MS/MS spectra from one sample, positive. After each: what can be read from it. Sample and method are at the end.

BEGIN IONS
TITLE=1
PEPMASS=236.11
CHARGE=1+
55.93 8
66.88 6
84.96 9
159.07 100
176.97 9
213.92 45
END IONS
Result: [M+NH4]+ of C9H14O6, probably triacetin, CC(=O)OCC(COC(C)=O)OC(C)=O. (p = 0.70). Observed at 2.8 min.
Chance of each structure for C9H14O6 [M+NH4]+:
  triacetin, CC(=O)OCC(COC(C)=O)OC(C)=O, p=70%
  1,1-diacetyloxypropan-2-yl acetate, CC(=O)OC(C)C(OC(C)=O)OC(C)=O, p=9%
  2,2-diacetyloxypropyl acetate, CC(=O)OCC(C)(OC(C)=O)OC(C)=O, p=4%
  not listed, p=17%

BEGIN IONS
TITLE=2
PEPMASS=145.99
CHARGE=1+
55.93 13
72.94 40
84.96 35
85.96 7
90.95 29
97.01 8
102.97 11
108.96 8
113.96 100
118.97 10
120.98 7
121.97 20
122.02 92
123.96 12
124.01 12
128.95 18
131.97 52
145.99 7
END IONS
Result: Likely inorganic or metal-containing ion. (p = 0.80). Observed at 0.3 min.

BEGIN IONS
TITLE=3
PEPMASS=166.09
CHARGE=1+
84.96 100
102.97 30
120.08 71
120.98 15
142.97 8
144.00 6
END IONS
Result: Composition C9H12NO2+; not identified further. Observed at 0.5 min.

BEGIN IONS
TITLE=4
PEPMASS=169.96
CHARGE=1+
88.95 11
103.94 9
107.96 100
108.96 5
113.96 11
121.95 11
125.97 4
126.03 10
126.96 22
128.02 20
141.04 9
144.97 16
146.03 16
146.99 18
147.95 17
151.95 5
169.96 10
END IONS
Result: Likely inorganic or metal-containing ion. (p = 0.80). Observed at 0.3 min.

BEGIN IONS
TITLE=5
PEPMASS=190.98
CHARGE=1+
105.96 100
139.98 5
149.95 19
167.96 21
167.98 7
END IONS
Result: Likely inorganic or metal-containing ion. (p = 0.80). Observed at 0.2 min.

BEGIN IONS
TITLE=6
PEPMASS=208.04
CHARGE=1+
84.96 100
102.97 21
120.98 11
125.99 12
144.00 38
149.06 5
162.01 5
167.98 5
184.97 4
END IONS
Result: Likely inorganic or metal-containing ion. (p = 0.80). Observed at 3.2 min.

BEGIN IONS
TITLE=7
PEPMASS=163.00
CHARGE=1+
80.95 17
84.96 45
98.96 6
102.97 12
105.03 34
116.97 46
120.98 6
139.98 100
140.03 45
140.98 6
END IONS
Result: Likely inorganic or metal-containing ion. (p = 0.80). Observed at 3.0 min.

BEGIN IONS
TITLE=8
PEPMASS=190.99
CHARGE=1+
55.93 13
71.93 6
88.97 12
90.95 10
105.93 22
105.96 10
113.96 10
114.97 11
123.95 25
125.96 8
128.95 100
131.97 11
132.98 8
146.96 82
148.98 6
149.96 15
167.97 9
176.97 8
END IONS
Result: Likely inorganic or metal-containing ion. (p = 0.80). Observed at 0.3 min.

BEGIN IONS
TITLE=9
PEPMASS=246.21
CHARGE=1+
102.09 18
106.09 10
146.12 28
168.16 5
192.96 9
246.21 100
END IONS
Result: Likely formula C13H27NO3 ([M+H]+, ion C13H28NO3+). (p = 0.79). Observed at 0.4 min.
Chance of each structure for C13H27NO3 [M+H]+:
  CC(O)C1C(O)CC(C)(C)N(CCO)C1(C)C, p=10%
  not listed, p=90%

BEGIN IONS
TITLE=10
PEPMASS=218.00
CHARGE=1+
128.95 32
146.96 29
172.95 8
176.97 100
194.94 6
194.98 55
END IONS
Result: Likely inorganic or metal-containing ion. (p = 0.80). Observed at 3.9 min.

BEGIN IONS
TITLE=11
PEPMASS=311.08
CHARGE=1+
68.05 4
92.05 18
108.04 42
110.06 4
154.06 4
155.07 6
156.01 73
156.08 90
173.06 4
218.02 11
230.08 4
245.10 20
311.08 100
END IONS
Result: [M+H]+ of C12H14N4O4S, probably Sulfadimethoxine, COc1cc(NS(=O)(=O)c2ccc(N)cc2)nc(OC)n1. Class: Benzene and substituted derivatives. (p = 0.79). Observed at 3.6 min.
Chance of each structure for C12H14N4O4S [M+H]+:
  Sulfadimethoxine, COc1cc(NS(=O)(=O)c2ccc(N)cc2)nc(OC)n1, p=79%
  sulphamoprine, COc1cc(OC)nc(NS(=O)(=O)c2ccc(N)cc2)n1, p=9%
  Sulfadoxine, COc1ncnc(NS(=O)(=O)c2ccc(N)cc2)c1OC, p=5%
  not listed, p=7%

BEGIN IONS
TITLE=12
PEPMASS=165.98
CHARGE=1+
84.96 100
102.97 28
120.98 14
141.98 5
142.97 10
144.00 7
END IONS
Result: Likely inorganic or metal-containing ion. (p = 0.80). Observed at 1.7 min.

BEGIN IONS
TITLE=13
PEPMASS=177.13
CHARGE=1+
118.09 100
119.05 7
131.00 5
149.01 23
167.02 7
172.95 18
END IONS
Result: Best ion formula, uncertain: C6H17N4O2+. This ion alone may not settle the call. (p = 0.80). Observed at 0.3 min.

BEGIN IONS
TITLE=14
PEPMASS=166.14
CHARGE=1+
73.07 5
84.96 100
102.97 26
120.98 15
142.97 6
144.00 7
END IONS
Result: Likely formula C7H16O3 ([M+NH4]+, ion C7H20NO3+). Observed at 1.4 min.

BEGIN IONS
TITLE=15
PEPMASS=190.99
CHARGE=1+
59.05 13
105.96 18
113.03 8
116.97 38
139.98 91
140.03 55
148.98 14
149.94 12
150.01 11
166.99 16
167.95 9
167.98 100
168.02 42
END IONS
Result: Likely inorganic or metal-containing ion. (p = 0.80). Observed at 3.9 min.

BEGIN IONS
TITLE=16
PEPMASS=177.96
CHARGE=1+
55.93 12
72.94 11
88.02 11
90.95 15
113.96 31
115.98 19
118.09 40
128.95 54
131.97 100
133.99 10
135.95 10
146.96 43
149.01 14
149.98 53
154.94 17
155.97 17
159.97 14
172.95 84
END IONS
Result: Likely inorganic or metal-containing ion. (p = 0.80). Observed at 0.3 min.

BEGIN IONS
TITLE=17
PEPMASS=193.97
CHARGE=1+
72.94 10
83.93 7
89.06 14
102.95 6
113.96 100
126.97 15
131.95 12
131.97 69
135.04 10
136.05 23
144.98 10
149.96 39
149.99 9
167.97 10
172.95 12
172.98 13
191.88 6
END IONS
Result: Likely inorganic or metal-containing ion. (p = 0.80). Observed at 2.7 min.

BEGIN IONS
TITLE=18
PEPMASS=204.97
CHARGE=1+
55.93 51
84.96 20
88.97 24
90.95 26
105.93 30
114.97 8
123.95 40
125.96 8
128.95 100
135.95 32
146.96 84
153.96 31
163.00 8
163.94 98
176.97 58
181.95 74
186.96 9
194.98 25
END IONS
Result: Likely inorganic or metal-containing ion. (p = 0.80). Observed at 0.1 min.

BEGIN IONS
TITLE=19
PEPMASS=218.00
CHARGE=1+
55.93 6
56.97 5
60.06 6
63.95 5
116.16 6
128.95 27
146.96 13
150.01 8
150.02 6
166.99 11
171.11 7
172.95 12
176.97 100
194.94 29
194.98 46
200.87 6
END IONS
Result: Likely inorganic or metal-containing ion. (p = 0.80). Observed at 2.5 min.

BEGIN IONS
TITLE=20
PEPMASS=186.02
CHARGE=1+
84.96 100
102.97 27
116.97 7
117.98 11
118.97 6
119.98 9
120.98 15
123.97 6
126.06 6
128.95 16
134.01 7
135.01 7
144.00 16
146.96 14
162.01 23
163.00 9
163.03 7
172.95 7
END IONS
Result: Probably not a sample metabolite as such: calcium adduct ion, CaC4H8N3O3+. (p = 0.61). Observed at 0.3 min.

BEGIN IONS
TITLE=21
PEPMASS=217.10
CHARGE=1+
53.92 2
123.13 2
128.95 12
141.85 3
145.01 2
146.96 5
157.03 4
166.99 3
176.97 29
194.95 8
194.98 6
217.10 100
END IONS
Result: Likely inorganic or metal-containing ion. (p = 0.80). Observed at 0.5 min.

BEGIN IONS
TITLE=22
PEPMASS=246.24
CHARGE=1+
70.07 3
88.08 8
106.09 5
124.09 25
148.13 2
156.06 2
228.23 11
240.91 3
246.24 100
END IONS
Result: Composition C14H32NO2+; not identified further. Observed at 4.2 min.

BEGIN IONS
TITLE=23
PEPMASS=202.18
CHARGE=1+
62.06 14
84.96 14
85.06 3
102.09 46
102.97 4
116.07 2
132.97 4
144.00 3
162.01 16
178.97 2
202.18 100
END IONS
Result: [M+H]+ of C11H23NO2; best candidate, uncertain: 4-Hydroxy-1-(2-hydroxyethyl)-2,2,6,6-tetramethylpiperidine, CC1(C)CC(O)CC(C)(C)N1CCO. (p = 0.53). Observed at 0.3 min.
Chance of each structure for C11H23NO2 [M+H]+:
  4-Hydroxy-1-(2-hydroxyethyl)-2,2,6,6-tetramethylpiperidine, CC1(C)CC(O)CC(C)(C)N1CCO, p=53%
  1-(2-hydroxyethyl)-2,2,5,5-tetramethylpiperidin-4-ol, CC1(C)CN(CCO)C(C)(C)CC1O, p=6%
  1-hydroxy-2,2,6-trimethyl-6-propylpiperidin-4-ol, CCCC1(C)CC(O)CC(C)(C)N1O, p=6%
  1-(2-hydroxyethyl)-2,2,5,6-tetramethylpiperidin-4-ol, CC1C(O)CC(C)(C)N(CCO)C1C, p=5%
  1-(1-hydroxyethyl)-2,2,6,6-tetramethylpiperidin-4-ol, CC(O)N1C(C)(C)CC(O)CC1(C)C, p=4%
  not listed, p=26%

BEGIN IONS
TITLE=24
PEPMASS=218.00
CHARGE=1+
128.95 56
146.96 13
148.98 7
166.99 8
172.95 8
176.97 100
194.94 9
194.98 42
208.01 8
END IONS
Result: Likely inorganic or metal-containing ion. (p = 0.80). Observed at 3.0 min.

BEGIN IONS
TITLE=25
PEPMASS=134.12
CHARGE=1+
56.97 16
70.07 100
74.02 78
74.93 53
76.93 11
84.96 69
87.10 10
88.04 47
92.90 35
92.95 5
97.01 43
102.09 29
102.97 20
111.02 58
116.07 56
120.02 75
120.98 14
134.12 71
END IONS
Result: Best ion formula, uncertain: C6H16NO2+. Observed at 0.3 min.

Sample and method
Instrument: Q Exactive
Method: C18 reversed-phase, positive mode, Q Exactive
Run type: blank
Title: SEED - - part 1 Jan 2018
MassIVE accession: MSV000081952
